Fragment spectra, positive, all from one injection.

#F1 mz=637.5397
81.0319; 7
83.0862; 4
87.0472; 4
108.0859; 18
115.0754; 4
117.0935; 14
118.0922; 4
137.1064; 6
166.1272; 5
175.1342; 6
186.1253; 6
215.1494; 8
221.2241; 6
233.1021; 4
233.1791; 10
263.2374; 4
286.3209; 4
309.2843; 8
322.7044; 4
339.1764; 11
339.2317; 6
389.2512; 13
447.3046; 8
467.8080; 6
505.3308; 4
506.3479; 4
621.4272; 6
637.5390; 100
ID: Fragments with one fitting formula: 83.0862 C6H11+. RT 9.8 min.

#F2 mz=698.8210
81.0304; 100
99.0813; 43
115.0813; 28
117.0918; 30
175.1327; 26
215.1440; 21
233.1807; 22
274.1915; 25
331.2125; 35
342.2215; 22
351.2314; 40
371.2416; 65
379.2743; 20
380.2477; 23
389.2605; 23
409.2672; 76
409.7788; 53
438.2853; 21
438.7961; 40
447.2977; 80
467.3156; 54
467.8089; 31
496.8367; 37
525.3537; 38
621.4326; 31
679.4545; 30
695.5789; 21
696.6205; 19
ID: Fragments with one fitting formula: 117.0918 C6H13O2+, 99.0813 C6H11O+. RT 9.2 min.

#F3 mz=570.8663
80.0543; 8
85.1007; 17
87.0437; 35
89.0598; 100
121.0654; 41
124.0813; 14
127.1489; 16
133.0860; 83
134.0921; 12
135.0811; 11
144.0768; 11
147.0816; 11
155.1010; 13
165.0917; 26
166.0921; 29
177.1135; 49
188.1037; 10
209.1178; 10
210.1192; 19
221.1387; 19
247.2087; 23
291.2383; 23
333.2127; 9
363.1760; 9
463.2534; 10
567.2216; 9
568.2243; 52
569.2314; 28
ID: Fragments with one fitting formula: 144.0768 C5H10N3O2+, 127.1489 C9H19+, 89.0598 C4H9O2+, 87.0437 C4H7O2+. RT 5.7 min.

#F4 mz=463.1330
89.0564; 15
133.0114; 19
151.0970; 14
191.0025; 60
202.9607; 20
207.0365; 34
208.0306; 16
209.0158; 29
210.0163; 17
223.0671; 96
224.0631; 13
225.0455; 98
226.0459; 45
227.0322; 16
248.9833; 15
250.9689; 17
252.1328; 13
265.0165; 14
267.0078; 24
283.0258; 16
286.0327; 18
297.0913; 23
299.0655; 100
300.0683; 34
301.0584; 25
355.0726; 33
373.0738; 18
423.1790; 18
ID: The ion is C23H22F3N2O3S+. A better scan would help confirm this. (p = 0.94). RT 6.6 min.
Fragment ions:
  m/z 373.0738 C20H15F2O3S+ (C3H7FN2 lost)
  m/z 286.0327 C15H6F2NO3+ (C8H16FNS lost)
  m/z 283.0258 C13H9F2O3S+ (C10H13FN2 lost)
  m/z 265.0165 C10H8F3O3S+ (C13H14N2 lost)
  m/z 223.0671 C14H8FN2+
  m/z 208.0306 C9H8N2O2S+•

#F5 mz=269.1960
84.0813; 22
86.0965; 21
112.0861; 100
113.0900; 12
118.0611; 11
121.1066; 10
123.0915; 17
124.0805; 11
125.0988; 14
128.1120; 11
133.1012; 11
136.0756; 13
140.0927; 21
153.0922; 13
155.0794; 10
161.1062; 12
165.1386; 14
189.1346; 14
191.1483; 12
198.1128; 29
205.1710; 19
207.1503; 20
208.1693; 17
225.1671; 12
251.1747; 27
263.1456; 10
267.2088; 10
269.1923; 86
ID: Losses from the precursor: C6H6 to 191.1483. Fragments with one fitting formula: 165.1386 C10H17N2+, 123.0915 C7H11N2+, 86.0965 C5H12N+, 84.0813 C5H10N+. RT 2.8 min.

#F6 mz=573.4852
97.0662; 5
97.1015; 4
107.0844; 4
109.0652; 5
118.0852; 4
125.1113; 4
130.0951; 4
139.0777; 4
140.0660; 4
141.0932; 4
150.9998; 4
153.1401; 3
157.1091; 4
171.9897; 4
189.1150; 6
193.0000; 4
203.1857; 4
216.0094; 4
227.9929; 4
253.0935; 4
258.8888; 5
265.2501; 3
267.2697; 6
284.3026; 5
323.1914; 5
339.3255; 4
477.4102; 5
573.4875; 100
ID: Tentative composition C35H66NaO4+. Another ion of the same compound would help confirm this. RT 9.4 min.

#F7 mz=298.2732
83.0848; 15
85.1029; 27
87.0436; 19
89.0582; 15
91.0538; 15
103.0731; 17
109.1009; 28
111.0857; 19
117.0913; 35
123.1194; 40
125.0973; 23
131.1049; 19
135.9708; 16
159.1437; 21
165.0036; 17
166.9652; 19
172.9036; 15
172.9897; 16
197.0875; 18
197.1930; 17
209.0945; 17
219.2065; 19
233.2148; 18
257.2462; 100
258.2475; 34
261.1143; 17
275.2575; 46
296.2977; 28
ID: Fragments with one fitting formula: 91.0538 C7H7+. RT 7.2 min.

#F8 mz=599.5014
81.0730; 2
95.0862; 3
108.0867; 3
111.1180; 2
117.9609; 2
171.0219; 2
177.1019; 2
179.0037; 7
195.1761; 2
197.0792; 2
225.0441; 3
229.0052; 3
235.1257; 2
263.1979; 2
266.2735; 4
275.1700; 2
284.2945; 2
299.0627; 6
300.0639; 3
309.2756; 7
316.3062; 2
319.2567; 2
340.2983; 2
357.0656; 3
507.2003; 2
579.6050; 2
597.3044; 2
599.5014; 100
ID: Tentative composition C37H68NaO4+. Another ion of the same compound would help confirm this. RT 9.6 min.

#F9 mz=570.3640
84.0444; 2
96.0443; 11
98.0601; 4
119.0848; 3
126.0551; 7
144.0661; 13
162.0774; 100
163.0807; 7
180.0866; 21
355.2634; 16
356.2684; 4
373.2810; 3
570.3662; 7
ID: Fragments with one fitting formula: 144.0661 C6H10NO3+. RT 3.0 min.

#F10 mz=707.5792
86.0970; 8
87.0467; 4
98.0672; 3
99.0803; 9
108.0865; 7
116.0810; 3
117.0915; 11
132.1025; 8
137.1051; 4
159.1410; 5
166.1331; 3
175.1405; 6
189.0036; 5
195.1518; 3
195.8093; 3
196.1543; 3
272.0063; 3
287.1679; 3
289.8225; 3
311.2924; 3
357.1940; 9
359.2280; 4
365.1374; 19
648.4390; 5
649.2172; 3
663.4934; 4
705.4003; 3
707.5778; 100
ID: Fragments with one fitting formula: 86.0970 C5H12N+. RT 9.9 min.

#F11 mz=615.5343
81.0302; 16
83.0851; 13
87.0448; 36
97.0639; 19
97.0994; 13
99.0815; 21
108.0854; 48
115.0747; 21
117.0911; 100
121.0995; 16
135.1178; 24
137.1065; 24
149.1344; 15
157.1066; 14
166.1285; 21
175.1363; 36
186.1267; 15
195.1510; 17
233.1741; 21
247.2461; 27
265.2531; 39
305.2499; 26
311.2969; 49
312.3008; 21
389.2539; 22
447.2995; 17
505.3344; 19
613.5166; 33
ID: Tentative composition C38H72NaO4+. Another ion of the same compound would help confirm this. RT 9.6 min.

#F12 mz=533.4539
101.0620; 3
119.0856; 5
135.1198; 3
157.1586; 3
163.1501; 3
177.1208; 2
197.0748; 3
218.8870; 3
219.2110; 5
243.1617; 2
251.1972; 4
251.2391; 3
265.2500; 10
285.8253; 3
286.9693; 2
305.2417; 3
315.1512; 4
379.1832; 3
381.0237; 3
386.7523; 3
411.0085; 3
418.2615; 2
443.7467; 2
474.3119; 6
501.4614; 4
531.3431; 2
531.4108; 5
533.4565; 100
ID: The ion is C32H62NaO4+. Another ion of the same compound would help confirm this. RT 8.2 min.

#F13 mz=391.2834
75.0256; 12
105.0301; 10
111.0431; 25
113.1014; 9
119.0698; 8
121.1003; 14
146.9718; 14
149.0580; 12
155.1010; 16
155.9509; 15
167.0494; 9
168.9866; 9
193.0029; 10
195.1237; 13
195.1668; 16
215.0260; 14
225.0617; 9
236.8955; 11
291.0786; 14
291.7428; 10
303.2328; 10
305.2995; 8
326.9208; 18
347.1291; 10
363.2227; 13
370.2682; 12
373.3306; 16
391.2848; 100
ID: Tentative composition C22H40NaO4+. Much of the strong signal is not assigned to this ion. RT 7.1 min.

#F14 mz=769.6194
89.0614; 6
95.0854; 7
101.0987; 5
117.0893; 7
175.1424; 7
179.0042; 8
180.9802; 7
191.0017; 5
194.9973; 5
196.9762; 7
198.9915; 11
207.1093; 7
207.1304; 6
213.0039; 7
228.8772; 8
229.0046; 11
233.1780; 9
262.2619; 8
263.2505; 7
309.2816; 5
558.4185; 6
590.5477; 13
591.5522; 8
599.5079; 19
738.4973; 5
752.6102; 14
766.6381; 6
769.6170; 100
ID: Fragments with one fitting formula: 95.0854 C7H11+. RT 9.5 min.

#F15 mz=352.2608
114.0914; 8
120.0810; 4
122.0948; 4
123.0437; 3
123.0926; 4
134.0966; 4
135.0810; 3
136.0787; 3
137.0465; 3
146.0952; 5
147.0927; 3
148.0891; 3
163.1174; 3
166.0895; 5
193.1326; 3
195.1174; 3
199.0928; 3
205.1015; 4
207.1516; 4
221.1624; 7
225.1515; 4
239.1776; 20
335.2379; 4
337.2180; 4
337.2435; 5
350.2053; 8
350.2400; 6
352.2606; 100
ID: Tentative composition C19H34N3O3+. RT 2.9 min.

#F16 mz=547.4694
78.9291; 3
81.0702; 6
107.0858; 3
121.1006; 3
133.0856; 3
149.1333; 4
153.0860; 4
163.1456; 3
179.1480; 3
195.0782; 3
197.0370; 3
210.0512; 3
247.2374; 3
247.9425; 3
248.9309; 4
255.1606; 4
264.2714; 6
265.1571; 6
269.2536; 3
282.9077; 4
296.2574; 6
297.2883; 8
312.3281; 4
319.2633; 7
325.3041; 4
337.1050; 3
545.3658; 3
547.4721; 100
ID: Tentative composition C33H64NaO4+. Another ion of the same compound would help confirm this. RT 9.2 min.

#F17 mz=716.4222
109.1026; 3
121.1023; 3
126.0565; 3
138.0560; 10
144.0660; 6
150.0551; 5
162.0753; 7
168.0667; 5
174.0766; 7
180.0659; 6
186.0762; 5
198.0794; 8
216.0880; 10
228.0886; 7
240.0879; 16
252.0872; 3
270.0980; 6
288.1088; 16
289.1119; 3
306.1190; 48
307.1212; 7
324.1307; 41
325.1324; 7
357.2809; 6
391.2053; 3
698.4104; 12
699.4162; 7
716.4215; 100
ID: Losses from the precursor: H2O to 698.4104. Fragments with one fitting formula: 168.0667 C8H10NO3+, 144.0660 C6H10NO3+, 138.0560 C7H8NO2+, 126.0565 C6H8NO2+, 121.1023 C9H13+, 109.1026 C8H13+. RT 3.1 min.

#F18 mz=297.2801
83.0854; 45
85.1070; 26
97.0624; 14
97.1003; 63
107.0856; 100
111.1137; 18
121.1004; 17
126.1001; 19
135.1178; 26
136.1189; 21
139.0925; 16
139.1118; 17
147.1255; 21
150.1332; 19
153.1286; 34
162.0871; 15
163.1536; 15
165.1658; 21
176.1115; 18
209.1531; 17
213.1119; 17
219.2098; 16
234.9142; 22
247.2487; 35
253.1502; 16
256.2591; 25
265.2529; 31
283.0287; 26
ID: The ion is C19H37O2+. May be an in-source fragment. Much of the strong signal is not assigned to this ion. RT 9.2 min.

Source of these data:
Organism or sample type: Homo sapiens
Acquired on: maXis
Run details: material: stool; clinical group: rotavirus vaccine non-responder; treatment: antibiotic use: Never; cesarean delivery: No; extract: 90% ethanol
Data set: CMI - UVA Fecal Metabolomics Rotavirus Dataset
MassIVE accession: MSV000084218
